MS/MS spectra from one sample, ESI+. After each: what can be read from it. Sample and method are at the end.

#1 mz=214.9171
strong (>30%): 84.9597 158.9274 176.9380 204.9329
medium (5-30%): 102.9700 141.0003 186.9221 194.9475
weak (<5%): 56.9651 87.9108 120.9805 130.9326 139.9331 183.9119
Likely inorganic or metal-containing ion. (p = 0.80). RT 0.1 min.

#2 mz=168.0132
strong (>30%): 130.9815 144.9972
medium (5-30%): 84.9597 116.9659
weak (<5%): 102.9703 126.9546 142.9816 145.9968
Likely inorganic or metal-containing ion. A better scan would help confirm this. (p = 0.78). RT 0.3 min.

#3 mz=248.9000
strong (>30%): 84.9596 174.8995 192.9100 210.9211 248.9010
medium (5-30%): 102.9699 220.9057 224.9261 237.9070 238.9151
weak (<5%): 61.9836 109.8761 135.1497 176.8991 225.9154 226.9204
Likely inorganic or metal-containing ion. (p = 0.80). RT 0.1 min.

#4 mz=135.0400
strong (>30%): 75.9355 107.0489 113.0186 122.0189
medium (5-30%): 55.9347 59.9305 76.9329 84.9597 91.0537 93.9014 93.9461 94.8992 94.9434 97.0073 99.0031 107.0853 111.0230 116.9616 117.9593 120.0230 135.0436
Not annotated. RT 0.3 min.

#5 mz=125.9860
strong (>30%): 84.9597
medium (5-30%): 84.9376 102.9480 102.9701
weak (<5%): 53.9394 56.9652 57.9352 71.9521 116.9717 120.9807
Likely inorganic or metal-containing ion. (p = 0.80). RT 0.1 min.

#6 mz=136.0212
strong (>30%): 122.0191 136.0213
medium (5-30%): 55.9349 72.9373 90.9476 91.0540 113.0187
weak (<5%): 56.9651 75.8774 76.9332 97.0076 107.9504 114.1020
Likely inorganic or metal-containing ion. A better scan would help confirm this. (p = 0.78). RT 0.3 min.

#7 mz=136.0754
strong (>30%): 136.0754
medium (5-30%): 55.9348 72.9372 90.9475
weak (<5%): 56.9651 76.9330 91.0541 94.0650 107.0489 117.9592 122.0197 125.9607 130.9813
The ion is C8H10NO+. RT 0.4 min.

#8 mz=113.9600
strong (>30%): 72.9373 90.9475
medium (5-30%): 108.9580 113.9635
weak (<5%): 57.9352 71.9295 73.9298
Likely inorganic or metal-containing ion. (p = 0.80). RT 0.2 min.

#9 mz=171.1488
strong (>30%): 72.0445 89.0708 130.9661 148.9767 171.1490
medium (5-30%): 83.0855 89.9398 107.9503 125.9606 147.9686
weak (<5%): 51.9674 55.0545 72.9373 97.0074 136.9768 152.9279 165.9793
Tentative composition C9H19N2O+. RT 0.1 min.

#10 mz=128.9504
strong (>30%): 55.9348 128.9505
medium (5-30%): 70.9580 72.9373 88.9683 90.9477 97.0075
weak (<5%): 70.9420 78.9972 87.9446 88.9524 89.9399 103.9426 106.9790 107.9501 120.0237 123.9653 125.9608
Likely inorganic or metal-containing ion. (p = 0.80). RT 0.4 min.

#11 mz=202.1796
strong (>30%): 102.0912 [C5H12NO+] 202.1797 [C11H24NO2+ (precursor)]
medium (5-30%): 62.0604 [C2H8NO+]
weak (<5%): 84.9597 85.0646 [C5H9O+] 103.0945 123.1167 [C9H15+ (C2H9NO2 lost)] 146.1172 [C7H16NO2+ (C4H8 lost)] 192.9111
Likely 4-Hydroxy-1-(2-hydroxyethyl)-2,2,6,6-tetramethylpiperidine, CC1(C)CC(O)CC(C)(C)N1CCO (C11H23NO2, [M+H]+). Class: Piperidines. (p = 0.78). RT 0.3 min.
Ranked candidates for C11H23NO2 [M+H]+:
- 4-Hydroxy-1-(2-hydroxyethyl)-2,2,6,6-tetramethylpiperidine, CC1(C)CC(O)CC(C)(C)N1CCO: 0.78
- 1-(2-hydroxyethyl)-2,2,5,6-tetramethylpiperidin-4-ol, CC1C(O)CC(C)(C)N(CCO)C1C: 0.04
- 1-(2-hydroxyethyl)-2,2,5,5-tetramethylpiperidin-4-ol, CC1(C)CN(CCO)C(C)(C)CC1O: 0.04
- something else: 0.14

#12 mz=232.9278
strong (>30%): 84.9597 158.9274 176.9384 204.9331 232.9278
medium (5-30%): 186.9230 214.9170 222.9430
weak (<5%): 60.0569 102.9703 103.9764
Likely inorganic or metal-containing ion. (p = 0.80). RT 0.1 min.

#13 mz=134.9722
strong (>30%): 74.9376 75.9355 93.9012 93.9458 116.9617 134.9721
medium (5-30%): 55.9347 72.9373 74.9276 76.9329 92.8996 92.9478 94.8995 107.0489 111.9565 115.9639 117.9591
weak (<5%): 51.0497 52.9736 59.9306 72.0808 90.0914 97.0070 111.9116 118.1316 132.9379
Likely inorganic or metal-containing ion. (p = 0.80). RT 0.2 min.

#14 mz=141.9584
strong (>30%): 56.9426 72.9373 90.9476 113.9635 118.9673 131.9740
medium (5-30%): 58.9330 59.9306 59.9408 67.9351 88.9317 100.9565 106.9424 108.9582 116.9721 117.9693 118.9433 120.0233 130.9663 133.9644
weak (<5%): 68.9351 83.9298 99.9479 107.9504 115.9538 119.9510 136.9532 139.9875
Likely inorganic or metal-containing ion. (p = 0.80). RT 0.2 min.

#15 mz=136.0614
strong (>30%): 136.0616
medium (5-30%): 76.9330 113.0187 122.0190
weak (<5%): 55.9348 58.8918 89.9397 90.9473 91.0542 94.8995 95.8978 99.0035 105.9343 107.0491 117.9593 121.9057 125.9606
Tentative composition C5H6N5+. RT 0.3 min.

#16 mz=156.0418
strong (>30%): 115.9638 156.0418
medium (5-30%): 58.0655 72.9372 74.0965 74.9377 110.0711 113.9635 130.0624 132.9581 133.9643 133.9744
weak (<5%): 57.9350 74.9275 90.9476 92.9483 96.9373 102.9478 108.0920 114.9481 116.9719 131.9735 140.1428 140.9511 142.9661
Likely inorganic or metal-containing ion. (p = 0.80). RT 0.2 min.

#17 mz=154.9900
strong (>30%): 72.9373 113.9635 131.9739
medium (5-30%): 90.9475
Likely inorganic or metal-containing ion. (p = 0.80). RT 0.1 min.

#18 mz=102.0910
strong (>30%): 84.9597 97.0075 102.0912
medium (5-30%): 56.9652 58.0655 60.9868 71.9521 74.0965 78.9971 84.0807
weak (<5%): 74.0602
The ion is C5H12NO+. Possibly formed in the source. Some main peaks are unassigned, so the spectrum may be mixed. RT 0.3 min.

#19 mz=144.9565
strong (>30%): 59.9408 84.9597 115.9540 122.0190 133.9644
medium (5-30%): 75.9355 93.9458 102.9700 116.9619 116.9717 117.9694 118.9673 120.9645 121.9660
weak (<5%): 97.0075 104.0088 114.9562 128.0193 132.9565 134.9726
Likely inorganic or metal-containing ion. (p = 0.80). RT 0.2 min.

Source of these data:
Instrument: Q Exactive
Study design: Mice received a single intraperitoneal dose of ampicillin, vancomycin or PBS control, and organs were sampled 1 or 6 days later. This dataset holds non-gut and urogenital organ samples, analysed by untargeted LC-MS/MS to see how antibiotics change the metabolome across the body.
Run type: blank
Data set: ABX 3D Mouse Plates 22-28
Keywords: 3DMouse
